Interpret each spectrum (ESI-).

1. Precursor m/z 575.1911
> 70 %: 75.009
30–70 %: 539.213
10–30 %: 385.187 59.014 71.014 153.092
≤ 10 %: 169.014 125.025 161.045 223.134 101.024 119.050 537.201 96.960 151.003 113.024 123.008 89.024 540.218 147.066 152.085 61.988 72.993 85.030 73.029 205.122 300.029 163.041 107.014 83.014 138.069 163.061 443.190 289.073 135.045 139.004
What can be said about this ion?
Small ions: 125.025 C6H5O3-, 119.050 C8H7O-, 101.024 C4H5O3-, 75.009 C2H3O3-, 71.014 C3H3O2-, 59.014 C2H3O2-. No confident formula. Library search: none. Collision energy 27.5.

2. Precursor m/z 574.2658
> 70 %: 61.988
30–70 %: 511.270
10–30 %: 467.281 [C29H39O5-]
≤ 10 %: 512.274 125.025 [C6H5O3-] 153.056 [C8H9O3-] 455.246 85.066
What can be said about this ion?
Best ion formula, uncertain: C30H40NO10-. Collision energy 27.5.

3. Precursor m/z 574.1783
> 70 %: 511.182
30–70 %: 169.014 [C7H5O5-]
10–30 %: 61.988 125.025 [C6H5O3-] 271.046 [C11H11O8-] 211.025 [C9H7O6-] 313.057 [C13H13O9-]
≤ 10 %: 512.185 113.061 [C6H9O2-] 96.960 168.006 123.009 59.014 [C2H3O2-] 71.014 [C3H3O2-] 153.128 [C10H17O-] 151.004 107.014 139.004
Which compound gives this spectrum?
Best ion formula, uncertain: C24H32NO15-. Collision energy 27.5.

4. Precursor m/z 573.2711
> 70 %: 437.233 [C27H33O5-]
30–70 %: 135.030 [C4H7O5-] 425.233
10–30 %: 75.009 [C2H3O3-] 455.243 427.249 [C26H35O5-] 409.238 438.237
≤ 10 %: 483.239 [C28H35O7- (C3H6O3 lost)] 151.040 [C8H7O3-] 177.019 [C9H5O4-] 149.024 [C8H5O3-] 123.045 [C7H7O2-] 59.014 [C2H3O2-] 190.027 439.247 399.255 89.025 206.022 118.900 453.226 455.349 301.217 451.244 134.894 205.014 107.051 150.032 116.929 271.318 61.988
Identity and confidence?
Best ion formula, uncertain: C31H41O10-. Collision energy 27.5.

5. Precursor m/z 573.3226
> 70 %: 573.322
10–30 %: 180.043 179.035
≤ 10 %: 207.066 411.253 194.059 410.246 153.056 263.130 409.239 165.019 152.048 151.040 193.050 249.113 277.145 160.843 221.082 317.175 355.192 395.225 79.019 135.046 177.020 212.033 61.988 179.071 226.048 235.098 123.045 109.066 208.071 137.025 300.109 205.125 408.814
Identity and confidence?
Small ions: 153.056 C8H9O3-, 151.040 C8H7O3-, 123.045 C7H7O2-, 109.066 C7H9O-, 79.019 C5H3O-. No confident formula. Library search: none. Collision energy 27.5.

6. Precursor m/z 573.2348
> 70 %: 165.056 [C9H9O3-] 150.032 [C8H6O3-•]
30–70 %: 195.066 [C10H11O4-] 149.024 [C8H5O3-] 166.064 [C9H10O3-•] 329.139 [C19H21O5-]
10–30 %: 343.118 [C19H19O6-] 525.213 [C29H33O9- (CH4O2 lost)] 181.087 [C10H13O3-] 121.030 [C7H5O2-] 122.038 [C7H6O2-•] 164.048 [C9H8O3-•]
≤ 10 %: 314.115 180.043 61.988 96.960 93.034 [C6H5O-] 98.956 125.024 [C6H5O3-] 167.071 169.015 196.069 151.038 135.045 526.218 329.104 313.107 59.014 377.161 391.139 537.199 330.142 71.014 285.078 299.990
Best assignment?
Tentatively COc1cc(C(O)C(CO)Oc2ccc(C(O)C(CO)Oc3ccc(CCCO)cc3OC)cc2OC)ccc1O (C30H38O11, [M-H]-). Collision energy 27.5.
Structure candidates for C30H38O11 [M-H]-, most likely first: COc1cc(C(O)C(CO)Oc2ccc(C(O)C(CO)Oc3ccc(CCCO)cc3OC)cc2OC)ccc1O (0.70); not listed (0.30)

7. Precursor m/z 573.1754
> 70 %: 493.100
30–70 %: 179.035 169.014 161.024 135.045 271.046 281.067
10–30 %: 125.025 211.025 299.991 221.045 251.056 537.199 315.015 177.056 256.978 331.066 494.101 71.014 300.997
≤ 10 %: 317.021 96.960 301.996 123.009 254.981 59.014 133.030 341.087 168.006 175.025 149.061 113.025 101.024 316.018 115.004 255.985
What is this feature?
Mass differences fit HCl to 537.199. Small ions: 125.025 C6H5O3-, 71.014 C3H3O2-, 59.014 C2H3O2-. No confident formula. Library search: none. Collision energy 27.5.

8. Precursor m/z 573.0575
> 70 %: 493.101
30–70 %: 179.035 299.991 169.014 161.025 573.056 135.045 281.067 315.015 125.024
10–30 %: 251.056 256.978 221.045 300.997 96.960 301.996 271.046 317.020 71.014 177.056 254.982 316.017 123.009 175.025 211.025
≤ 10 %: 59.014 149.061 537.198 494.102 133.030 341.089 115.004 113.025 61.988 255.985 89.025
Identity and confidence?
Mass differences fit SO3 to 493.101. Small ions: 125.024 C6H5O3-, 115.004 C4H3O4-, 113.025 C5H5O3-, 89.025 C3H5O3-, 71.014 C3H3O2-, 59.014 C2H3O2-. No confident formula. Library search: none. Collision energy 27.5.

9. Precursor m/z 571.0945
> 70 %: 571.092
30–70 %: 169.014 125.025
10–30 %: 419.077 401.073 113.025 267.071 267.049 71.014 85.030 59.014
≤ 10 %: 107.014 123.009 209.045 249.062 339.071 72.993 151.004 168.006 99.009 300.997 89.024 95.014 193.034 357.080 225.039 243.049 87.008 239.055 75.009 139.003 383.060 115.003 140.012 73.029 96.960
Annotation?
Small ions: 125.025 C6H5O3-, 113.025 C5H5O3-, 99.009 C4H3O3-, 95.014 C5H3O2-, 89.024 C3H5O3-, 85.030 C4H5O2-, 75.009 C2H3O3-, 72.993 C2HO3-, 71.014 C3H3O2-, 59.014 C2H3O2-. Commonly read as 113.025 (hexuronic acid or hexose fragment), though other structures fit. No confident formula. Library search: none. Collision energy 27.5.

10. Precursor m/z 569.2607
> 70 %: 88.988 [C2HO4-]
30–70 %: 61.988 165.056 [C9H9O3-]
10–30 %: 479.264 153.056 [C8H9O3-] 60.993 [CHO3-] 407.282 [C24H39O5-] 59.014 [C2H3O2-] 209.118 [C12H17O3-] 141.092 [C8H13O2-]
≤ 10 %: 125.024 [C6H5O3-] 137.060 [C8H9O2-] 150.032 71.014 [C3H3O2-] 97.030 [C5H5O2-] 113.024 [C5H5O3-] 480.268 50.028 361.170 96.960 69.935
Which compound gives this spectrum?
Best ion formula, uncertain: C28H41O12-. Collision energy 27.5.

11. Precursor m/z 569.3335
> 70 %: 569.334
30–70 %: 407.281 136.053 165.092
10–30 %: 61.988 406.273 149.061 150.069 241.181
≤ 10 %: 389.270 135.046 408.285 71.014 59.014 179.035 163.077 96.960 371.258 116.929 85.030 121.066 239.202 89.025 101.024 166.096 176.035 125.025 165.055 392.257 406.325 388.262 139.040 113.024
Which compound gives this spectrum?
Mass differences fit C6H10O5 to 407.281, C6H12O6 to 389.270. Small ions: 71.014 C3H3O2-, 59.014 C2H3O2-. No confident formula. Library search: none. Collision energy 27.5.

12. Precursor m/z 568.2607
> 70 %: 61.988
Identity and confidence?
Tentative formulas, best first: C24H42NO14- 0.90. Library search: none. Collision energy 27.5.

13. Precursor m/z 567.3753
> 70 %: 507.354 [C26H51O9- (C2H4O2 lost)]
30–70 %: 59.014 [C2H3O2-] 61.988
10–30 %: 71.014 [C3H3O2-] 101.025 [C4H5O3-] 113.025 [C5H5O3-] 85.030 [C4H5O2-] 508.359 73.030 [C3H5O2-]
≤ 10 %: 161.045 [C6H9O5-] 345.302 [C20H41O4-] 89.025 [C3H5O3-] 83.014 [C4H3O2-] 55.019 99.009 125.024 95.014 169.014 159.029 57.034 119.035 97.029 143.036
Best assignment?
Best ion formula, uncertain: C28H55O11-. Collision energy 27.5.

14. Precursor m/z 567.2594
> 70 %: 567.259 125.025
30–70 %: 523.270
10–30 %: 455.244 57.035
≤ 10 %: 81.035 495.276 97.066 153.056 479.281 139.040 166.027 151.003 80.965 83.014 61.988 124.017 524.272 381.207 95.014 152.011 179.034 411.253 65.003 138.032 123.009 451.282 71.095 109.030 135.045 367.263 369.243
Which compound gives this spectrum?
Mass differences fit CO2 to 523.270. Small ions: 153.056 C8H9O3-, 139.040 C7H7O3-, 125.025 C6H5O3-, 97.066 C6H9O-, 81.035 C5H5O-, 57.035 C3H5O-. Tentative formulas, best first: C26H40N4O8P- 0.22; C27H40ClN4O7- 0.13. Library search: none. Collision energy 27.5.

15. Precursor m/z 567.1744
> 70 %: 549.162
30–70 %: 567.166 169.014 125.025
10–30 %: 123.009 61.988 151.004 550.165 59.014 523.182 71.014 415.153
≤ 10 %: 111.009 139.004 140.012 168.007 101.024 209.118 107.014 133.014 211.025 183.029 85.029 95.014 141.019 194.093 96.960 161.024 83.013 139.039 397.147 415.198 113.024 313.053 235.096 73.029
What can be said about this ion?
Small ions: 125.025 C6H5O3-, 111.009 C5H3O3-, 101.024 C4H5O3-, 71.014 C3H3O2-, 59.014 C2H3O2-. No confident formula. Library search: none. Collision energy 27.5.

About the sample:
Species named by the depositors: Syzygium hancei
Instrument: Q Exactive
Dataset: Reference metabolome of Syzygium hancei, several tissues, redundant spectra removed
